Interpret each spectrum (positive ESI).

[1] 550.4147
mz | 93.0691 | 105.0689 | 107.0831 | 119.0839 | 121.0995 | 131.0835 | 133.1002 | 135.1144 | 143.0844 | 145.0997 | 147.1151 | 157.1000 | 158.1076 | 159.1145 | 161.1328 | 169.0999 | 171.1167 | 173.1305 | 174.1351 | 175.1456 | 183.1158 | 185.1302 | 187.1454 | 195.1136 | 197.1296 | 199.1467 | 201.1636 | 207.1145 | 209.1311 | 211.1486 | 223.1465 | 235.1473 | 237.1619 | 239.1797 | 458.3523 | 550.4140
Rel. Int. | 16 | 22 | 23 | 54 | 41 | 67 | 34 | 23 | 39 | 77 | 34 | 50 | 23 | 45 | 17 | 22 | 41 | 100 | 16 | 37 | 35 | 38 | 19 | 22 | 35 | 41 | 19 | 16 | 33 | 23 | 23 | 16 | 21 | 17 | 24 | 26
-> Fragments with one fitting formula: 171.1167 C13H15+, 169.0999 C13H13+, 157.1000 C12H13+, 145.0997 C11H13+, 143.0844 C11H11+, 133.1002 C10H13+, 105.0689 C8H9+, 93.0691 C7H9+. Formula: undetermined. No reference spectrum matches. Elutes at 645 s.

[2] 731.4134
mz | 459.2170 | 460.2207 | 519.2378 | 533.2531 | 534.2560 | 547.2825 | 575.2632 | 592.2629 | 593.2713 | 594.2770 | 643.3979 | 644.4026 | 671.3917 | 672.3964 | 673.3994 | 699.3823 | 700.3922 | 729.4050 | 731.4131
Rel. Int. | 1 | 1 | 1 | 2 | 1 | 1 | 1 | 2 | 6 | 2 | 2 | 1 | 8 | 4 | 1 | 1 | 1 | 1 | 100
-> Neutral losses: CH4O to 699.3823, C2H4O2 to 671.3917. Formula: undetermined. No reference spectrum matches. Elutes at 653 s.

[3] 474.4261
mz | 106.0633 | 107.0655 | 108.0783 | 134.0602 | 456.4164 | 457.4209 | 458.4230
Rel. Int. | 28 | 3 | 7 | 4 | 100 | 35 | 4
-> Neutral losses: H2O to 456.4164. Candidate ion formulas, none certain: C29H57NNaO2+ 0.09. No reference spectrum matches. Elutes at 668 s.

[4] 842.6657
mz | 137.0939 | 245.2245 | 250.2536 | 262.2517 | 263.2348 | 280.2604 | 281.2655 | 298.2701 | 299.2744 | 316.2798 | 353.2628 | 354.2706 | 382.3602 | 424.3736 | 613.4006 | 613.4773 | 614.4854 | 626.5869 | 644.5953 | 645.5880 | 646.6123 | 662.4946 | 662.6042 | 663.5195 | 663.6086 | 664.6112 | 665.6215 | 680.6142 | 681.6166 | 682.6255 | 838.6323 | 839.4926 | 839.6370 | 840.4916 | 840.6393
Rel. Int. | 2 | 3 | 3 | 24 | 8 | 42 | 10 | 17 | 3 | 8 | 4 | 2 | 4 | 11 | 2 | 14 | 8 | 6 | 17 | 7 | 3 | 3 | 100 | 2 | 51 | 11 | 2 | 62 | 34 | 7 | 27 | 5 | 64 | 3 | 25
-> A weak lead: HexCer 42:2;O4, C48H91NO10, [M+H]+. Elutes at 680 s.
Peaks: 262.2517 = C18H32N+ | 263.2348 = C18H31O+ | 280.2604 = C18H34NO+ | 424.3736 = C26H50NO3+ | 644.5953 = C42H78NO3+ | 662.6042 = C42H80NO4+ | 680.6142 = C42H82NO5+ | 681.6166 = C46H81O3+

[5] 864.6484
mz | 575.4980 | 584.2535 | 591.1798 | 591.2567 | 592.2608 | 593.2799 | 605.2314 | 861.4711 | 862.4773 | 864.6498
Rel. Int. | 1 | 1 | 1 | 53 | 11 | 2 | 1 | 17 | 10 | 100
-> The ion is C48H91NNaO10+. This ion alone may not settle the call. Elutes at 683 s.

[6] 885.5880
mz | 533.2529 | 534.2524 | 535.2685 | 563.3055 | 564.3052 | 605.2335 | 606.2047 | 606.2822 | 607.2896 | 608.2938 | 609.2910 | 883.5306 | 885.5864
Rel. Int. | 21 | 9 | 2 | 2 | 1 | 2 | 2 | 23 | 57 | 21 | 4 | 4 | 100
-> C56H77N4O5+; most likely C56H76N4O5 as [M+H]+. No structure assigned. Elutes at 762 s.
Possible structures for C56H76N4O5 [M+H]+ (probability): 50% C=CC1=C(C)C2=NC1=CC1=NC(=CC3=C(C)C4=C(O)C(CC(=O)OC)C(=C5NC(=C2)C(C)C5CCC(=O)OCC=C(C)CCCC(C)CCCC(C)CCCC(C)C)C4=N3)C(CC)=C1C | 50% not listed
Peaks: 533.2529 = C33H33N4O3+ | 606.2822 = C36H38N4O5+• | 607.2896 = C36H39N4O5+ | 885.5864 = precursor

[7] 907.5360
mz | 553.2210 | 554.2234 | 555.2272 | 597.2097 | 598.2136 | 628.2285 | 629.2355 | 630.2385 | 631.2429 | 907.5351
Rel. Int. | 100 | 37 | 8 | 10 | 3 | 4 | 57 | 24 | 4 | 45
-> Tentative composition C55H72N4NaO6+. Elutes at 776 s.
Possible structures for C55H72N4O6 [M+Na]+ (probability): 12% Pheophytin-b, C=Cc1c(C)c2cc3nc(c4c5[nH]c(cc6nc(cc1[nH]2)C(C=O)=C6CC)c(C)c5C(=O)C4C(=O)OC)C(CCC(=O)OCC=C(C)CCCC(C)CCCC(C)CCCC(C)C)C3C | 88% not listed
Peaks: 597.2097 = C34H30N4NaO5+ | 907.5351 = precursor

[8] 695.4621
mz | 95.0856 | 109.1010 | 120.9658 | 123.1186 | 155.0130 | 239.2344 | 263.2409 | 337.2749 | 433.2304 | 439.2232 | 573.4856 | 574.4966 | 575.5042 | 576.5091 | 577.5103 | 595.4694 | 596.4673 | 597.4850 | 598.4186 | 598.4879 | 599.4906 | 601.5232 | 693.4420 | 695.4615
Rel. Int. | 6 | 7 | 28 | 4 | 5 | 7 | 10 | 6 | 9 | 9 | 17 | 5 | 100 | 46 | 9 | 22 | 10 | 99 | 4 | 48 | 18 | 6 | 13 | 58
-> The ion is C37H69NaO8P+. Likely class: Glycerophospholipids. Elutes at 785 s.
Peaks: 95.0856 = C7H11+ | 109.1010 = C8H13+ | 239.2344 = C16H31O+ | 573.4856 = C35H66NaO4+ | 597.4850 = C37H66NaO4+ (loss of H3PO4) | 695.4615 = precursor

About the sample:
Source given for the study: food fermentation metagenome
Acquired on: maXis
Sample metadata: material: White tea; method: C18 RP-UHPLC, positive mode, maXis Impact; extract: ethanol; food item: Rose Peony
Data set: GFOP - Food - Plate6 chocolate tea egg
